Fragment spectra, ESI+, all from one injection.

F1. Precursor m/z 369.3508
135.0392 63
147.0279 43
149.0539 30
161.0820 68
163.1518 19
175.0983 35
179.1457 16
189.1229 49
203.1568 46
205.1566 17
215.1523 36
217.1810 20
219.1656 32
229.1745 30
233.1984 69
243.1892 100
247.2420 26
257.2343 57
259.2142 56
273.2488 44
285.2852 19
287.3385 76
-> Ion formula C27H45+; adduct and structure open. This scan alone may not settle the call. Much of the strong signal is not assigned to this ion. Retention 1730 s.

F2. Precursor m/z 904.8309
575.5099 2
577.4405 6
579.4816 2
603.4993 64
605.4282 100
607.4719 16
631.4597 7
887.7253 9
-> Ion formula C57H110NO6+; adduct and structure open. This scan alone may not settle the call. Much of the strong signal is not assigned to this ion. Retention 1730 s.

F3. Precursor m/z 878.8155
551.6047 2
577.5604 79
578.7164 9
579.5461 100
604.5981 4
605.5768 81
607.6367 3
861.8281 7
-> Ion formula C55H108NO6+; adduct and structure open. Retention 1731 s.

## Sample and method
Mass spectrometer: LTQ Velos ETD
Method: LC-MS/MS lipidomics positive mode
Run type: pooled QC
Data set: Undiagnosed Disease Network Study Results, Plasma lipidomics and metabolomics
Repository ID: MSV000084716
